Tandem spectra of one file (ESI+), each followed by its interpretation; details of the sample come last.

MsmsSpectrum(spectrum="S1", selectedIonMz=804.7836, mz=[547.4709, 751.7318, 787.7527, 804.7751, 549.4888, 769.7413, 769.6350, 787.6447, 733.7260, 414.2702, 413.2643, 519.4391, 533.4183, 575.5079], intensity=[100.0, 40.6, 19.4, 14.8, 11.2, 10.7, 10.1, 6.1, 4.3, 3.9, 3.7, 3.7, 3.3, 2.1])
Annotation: Losses from the precursor: NH3 to 787.7527, H2O + NH3 to 769.7413. No formula scored well. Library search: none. tR 551 s.

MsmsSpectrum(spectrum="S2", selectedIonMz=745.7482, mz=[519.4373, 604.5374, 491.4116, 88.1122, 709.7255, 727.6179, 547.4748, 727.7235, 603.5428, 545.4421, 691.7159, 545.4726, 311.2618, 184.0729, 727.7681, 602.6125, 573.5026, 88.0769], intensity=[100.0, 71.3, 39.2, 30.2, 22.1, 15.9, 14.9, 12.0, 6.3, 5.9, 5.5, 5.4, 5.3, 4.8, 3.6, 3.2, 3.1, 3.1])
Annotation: Losses from the precursor: 2 H2O to 709.7255. Fragments with one fitting formula: 88.1122 C5H14N+. No formula scored well. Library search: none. tR 556 s.

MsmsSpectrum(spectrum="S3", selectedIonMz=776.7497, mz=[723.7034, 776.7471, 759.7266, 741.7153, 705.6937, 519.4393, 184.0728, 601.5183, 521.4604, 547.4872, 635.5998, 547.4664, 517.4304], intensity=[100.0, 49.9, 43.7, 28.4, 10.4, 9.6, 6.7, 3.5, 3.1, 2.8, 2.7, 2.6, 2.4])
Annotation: Ion C50H98NO4+, likely [M+NH4]+ of C50H94O4; structure open. tR 529 s.
Ranked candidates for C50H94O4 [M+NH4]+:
- 32-[(9Z,12Z)-octadeca-9,12-dienoyl]oxydotriacontanoic acid, CCCCCC=CCC=CCCCCCCCC(=O)OCCCCCCCCCCCCCCCCCCCCCCCCCCCCCCCC(=O)O 0.18
- something else 0.82
Fragment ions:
- 705.6937 C50H89O+ loss of H9NO3
- 723.7034 C50H91O2+ loss of 2 H2O + NH3
- 741.7153 C50H93O3+ loss of H2O + NH3
- 759.7266 C50H95O4+ loss of NH3
- 776.7471 C50H98NO4+ precursor

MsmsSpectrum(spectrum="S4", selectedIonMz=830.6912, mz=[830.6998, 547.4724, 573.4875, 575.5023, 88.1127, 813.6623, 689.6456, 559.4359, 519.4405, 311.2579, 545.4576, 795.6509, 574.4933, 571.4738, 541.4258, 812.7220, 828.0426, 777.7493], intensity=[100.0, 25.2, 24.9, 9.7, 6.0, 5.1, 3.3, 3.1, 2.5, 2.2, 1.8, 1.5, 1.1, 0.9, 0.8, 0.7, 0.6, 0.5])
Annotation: Losses from the precursor: NH3 to 813.6623. Fragments with one fitting formula: 88.1127 C5H14N+. No formula scored well. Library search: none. tR 547 s.

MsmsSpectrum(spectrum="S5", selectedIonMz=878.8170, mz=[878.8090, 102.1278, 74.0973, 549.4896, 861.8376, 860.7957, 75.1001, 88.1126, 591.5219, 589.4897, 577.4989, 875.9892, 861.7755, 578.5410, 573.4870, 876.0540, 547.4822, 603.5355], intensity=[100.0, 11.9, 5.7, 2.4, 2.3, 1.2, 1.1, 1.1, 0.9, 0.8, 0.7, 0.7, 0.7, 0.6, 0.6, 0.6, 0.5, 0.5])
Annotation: Best ion formula, uncertain: C55H108NO6+. Likely class: Glycerolipids. tR 605 s.
Fragment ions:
- 549.4896 C35H65O4+
- 878.8090 C55H108NO6+ precursor

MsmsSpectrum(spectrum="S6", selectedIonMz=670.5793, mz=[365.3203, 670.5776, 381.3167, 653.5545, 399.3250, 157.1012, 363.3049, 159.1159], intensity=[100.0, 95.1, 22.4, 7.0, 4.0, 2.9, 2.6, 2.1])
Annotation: Ranked ion formulas (unconfirmed): C43H76NO4+ (100% of fragment height). Top candidate: [M+NH4]+ of C43H72O4. If C43H76NO4+: fragment formulas: 653.5545 C43H73O4+, 381.3167 C27H41O+, 365.3203 C27H41+. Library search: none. tR 548 s.

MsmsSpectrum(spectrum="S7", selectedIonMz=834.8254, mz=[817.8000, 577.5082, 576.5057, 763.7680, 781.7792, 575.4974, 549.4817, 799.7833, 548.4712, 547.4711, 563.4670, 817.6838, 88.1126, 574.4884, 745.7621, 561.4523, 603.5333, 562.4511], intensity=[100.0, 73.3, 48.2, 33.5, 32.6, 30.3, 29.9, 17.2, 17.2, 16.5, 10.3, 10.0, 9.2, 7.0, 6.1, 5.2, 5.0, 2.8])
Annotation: Losses from the precursor: NH3 to 817.8000, H2O + NH3 to 799.7833. Fragments with one fitting formula: 88.1126 C5H14N+. No formula scored well. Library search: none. tR 556 s.

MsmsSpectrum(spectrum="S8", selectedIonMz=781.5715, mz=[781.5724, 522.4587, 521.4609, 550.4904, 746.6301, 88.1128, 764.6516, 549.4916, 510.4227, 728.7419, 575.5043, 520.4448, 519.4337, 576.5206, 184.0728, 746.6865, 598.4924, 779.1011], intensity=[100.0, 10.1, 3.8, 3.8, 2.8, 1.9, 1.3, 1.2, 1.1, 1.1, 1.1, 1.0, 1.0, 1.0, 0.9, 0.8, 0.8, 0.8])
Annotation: Best ion formula, uncertain: C47H82KO6+. tR 549 s.
Fragment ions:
- 510.4227 C33H59KO+•
- 519.4337 C35H60K+
- 520.4448 C33H60O4+•
- 522.4587 C35H63K+•
- 550.4904 C37H67K+•
- 575.5043 C37H67O4+
- 781.5724 C47H82KO6+ precursor

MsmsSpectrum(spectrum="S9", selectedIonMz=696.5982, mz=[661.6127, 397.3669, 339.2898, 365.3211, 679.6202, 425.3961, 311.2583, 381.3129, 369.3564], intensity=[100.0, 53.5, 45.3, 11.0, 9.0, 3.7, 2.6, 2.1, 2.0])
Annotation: Ion C45H78NO4+, likely [M+NH4]+ of C45H74O4; structure open. Likely class: Steroids and steroid derivatives. A better scan would help confirm this. tR 556 s.
Fragment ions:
- 339.2898 C21H39O3+
- 365.3211 C27H41+
- 397.3669 C25H49O3+

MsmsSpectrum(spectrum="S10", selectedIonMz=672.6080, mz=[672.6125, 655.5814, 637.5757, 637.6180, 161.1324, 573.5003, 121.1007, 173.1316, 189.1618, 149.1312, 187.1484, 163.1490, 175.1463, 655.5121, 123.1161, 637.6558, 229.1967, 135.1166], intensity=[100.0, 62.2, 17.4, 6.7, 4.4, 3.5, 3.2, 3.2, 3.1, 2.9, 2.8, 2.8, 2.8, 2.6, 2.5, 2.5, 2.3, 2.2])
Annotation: Losses from the precursor: NH3 to 655.5814. Fragments with one fitting formula: 161.1324 C12H17+, 121.1007 C9H13+. No formula scored well. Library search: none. tR 560 s.

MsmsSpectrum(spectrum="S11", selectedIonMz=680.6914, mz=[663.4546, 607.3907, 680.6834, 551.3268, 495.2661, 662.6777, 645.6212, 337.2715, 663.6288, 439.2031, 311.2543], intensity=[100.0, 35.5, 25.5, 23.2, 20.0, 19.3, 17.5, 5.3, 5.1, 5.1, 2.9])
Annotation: The ion is C44H90NO3+. Some main peaks are unassigned, so the spectrum may be mixed. tR 566 s.

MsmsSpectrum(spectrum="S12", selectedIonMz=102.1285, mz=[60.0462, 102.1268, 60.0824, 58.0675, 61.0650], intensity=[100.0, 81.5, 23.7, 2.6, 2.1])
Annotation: Best ion formula, uncertain: C6H16N+. tR 532 s.

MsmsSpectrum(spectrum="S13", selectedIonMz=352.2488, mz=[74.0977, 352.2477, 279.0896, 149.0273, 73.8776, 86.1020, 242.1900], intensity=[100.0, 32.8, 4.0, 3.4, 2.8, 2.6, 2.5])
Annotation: The ion is C20H34NO4+. A better scan would help confirm this. tR 537 s.

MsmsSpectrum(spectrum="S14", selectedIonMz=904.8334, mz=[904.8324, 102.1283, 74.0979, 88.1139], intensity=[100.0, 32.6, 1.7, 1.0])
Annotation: Best ion formula, uncertain: C57H110NO6+. tR 607 s.

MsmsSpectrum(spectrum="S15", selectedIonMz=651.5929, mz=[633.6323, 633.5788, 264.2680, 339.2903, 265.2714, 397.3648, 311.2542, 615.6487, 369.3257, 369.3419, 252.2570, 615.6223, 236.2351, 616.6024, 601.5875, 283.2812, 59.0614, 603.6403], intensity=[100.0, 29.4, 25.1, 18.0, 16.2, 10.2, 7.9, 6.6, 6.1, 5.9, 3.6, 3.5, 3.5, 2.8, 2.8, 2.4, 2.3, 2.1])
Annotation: The ion is C41H79O5+. This ion alone may not settle the call. tR 536 s.

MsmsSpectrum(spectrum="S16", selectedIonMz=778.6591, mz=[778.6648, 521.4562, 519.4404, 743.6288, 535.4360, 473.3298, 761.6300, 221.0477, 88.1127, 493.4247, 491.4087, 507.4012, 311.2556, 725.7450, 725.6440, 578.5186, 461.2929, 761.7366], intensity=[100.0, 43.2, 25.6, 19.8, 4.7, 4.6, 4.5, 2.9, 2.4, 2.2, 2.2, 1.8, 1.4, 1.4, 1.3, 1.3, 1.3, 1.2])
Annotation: Losses from the precursor: NH3 to 761.6300. Fragments with one fitting formula: 88.1127 C5H14N+. No formula scored well. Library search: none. tR 536 s.

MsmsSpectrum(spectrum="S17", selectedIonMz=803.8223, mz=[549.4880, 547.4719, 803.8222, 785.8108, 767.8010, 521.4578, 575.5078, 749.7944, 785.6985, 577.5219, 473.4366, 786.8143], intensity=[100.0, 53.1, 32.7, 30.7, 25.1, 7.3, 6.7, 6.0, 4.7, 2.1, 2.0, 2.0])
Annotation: Losses from the precursor: H2O to 785.8108, 2 H2O to 767.8010. No formula scored well. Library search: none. tR 603 s.

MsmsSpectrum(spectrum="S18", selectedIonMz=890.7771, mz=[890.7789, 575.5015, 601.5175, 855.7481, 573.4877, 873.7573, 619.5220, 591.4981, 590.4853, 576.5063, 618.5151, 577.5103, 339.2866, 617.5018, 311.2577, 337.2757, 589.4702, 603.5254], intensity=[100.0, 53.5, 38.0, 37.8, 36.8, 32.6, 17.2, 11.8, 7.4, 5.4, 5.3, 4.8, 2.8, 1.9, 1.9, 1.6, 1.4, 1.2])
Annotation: Best ion formula, uncertain: C55H104NO7+. tR 542 s.
Fragment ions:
- 339.2866 C21H39O3+
- 573.4877 C37H65O4+
- 575.5015 C37H67O4+
- 590.4853 C37H66O5+•
- 591.4981 C37H67O5+
- 601.5175 C39H69O4+
- 855.7481 C55H99O6+ loss of H2O + NH3
- 873.7573 C55H101O7+ loss of NH3
- 890.7789 C55H104NO7+ precursor

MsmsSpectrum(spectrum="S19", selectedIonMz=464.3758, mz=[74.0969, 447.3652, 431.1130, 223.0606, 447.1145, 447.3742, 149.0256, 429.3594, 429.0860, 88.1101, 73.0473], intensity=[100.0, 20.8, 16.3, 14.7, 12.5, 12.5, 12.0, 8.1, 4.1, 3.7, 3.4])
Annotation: Fragments with one fitting formula: 74.0969 C4H12N+. Ranked ion formulas (unconfirmed): C28H50NO4+ (38% of fragment height). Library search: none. tR 531 s.

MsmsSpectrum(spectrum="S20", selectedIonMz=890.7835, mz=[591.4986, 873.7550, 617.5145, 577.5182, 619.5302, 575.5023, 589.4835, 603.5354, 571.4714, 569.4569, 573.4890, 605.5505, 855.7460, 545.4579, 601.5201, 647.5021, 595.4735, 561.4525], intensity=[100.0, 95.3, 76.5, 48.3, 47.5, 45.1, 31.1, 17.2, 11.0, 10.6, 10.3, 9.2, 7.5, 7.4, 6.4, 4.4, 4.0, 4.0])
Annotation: Best ion formula, uncertain: C55H104NO7+. tR 575 s.
Fragment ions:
- 545.4579 C35H61O4+
- 573.4890 C37H65O4+
- 575.5023 C37H67O4+
- 577.5182 C37H69O4+
- 589.4835 C37H65O5+
- 591.4986 C37H67O5+
- 601.5201 C39H69O4+
- 603.5354 C39H71O4+
- 605.5505 C39H73O4+
- 617.5145 C39H69O5+
- 619.5302 C39H71O5+
- 855.7460 C55H99O6+ loss of H2O + NH3
- 873.7550 C55H101O7+ loss of NH3

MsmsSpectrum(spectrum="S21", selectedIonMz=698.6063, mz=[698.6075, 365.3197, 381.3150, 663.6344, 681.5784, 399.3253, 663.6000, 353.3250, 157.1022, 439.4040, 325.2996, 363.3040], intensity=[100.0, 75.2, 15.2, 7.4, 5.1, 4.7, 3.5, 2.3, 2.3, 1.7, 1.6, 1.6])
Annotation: Ion C45H80NO4+, likely [M+NH4]+ of C45H76O4; structure open. tR 573 s.
Ranked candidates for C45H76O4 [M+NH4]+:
- CCCCCCCCC=CCCCCCCCC(=O)OC1CCC2(C)C3CCC4(C)C(C(C)CCCC(C)C)CCC4C34C=CC2(C1)OO4 (in silico) 0.14
- CCCCCC=CCC=CCCCCCCCC(=O)OC1CCC2(C)C(=CC(OO)C3C2CCC2(C)C(C(C)CCCC(C)C)CCC32)C1 0.06
- something else 0.80
Fragment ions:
- 365.3197 C27H41+
- 381.3150 C27H41O+
- 399.3253 C27H43O2+
- 681.5784 C45H77O4+ loss of NH3
- 698.6075 C45H80NO4+ precursor

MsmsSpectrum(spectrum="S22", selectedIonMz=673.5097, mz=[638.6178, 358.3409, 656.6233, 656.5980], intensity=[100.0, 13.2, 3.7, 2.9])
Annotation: Reads as inorganic or metal-containing ion. A better scan would help confirm this. tR 555 s.

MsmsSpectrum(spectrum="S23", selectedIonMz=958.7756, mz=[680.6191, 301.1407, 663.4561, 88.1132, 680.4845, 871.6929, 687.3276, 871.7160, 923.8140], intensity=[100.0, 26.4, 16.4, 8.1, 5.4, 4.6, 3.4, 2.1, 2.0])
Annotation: Best ion formula, uncertain: C56H105NNaO9+. This ion alone may not settle the call. tR 557 s.
Fragment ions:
- 88.1132 C5H14N+
- 871.6929 C52H96NaO8+ loss of C4H9NO

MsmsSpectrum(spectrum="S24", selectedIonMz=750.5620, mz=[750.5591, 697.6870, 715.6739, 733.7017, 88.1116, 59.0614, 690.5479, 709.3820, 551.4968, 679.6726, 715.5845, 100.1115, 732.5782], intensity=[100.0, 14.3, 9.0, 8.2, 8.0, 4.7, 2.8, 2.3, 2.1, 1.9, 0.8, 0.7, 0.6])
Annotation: Fragments with one fitting formula: 100.1115 C6H14N+, 88.1116 C5H14N+, 59.0614 C2H7N2+. No formula scored well. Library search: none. tR 534 s.

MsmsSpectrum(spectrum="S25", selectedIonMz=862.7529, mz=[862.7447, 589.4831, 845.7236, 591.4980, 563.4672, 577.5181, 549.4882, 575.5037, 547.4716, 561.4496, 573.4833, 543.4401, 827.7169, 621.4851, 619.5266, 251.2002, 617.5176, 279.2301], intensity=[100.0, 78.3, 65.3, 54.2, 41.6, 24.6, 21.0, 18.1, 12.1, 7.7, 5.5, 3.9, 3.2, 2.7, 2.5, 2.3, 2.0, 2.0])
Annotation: Ion C53H100NO7+, likely [M+NH4]+ of C53H96O7; structure open. tR 557 s.
Fragment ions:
- 547.4716 C35H63O4+
- 549.4882 C35H65O4+
- 561.4496 C35H61O5+
- 563.4672 C35H63O5+
- 573.4833 C37H65O4+
- 575.5037 C37H67O4+
- 577.5181 C37H69O4+
- 589.4831 C37H65O5+
- 591.4980 C37H67O5+
- 827.7169 C53H95O6+ loss of H2O + NH3
- 845.7236 C53H97O7+ loss of NH3
- 862.7447 C53H100NO7+ precursor

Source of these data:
Source: Aedes albopictus
Study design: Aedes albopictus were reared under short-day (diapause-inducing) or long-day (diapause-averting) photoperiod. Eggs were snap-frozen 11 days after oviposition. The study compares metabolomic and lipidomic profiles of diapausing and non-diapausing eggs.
Run details: treatment: long day photoperiod (16h light:8h dark), non-diapause; time: 11 days post-oviposition; material: eggs; method: QTOF positive mode
Dataset: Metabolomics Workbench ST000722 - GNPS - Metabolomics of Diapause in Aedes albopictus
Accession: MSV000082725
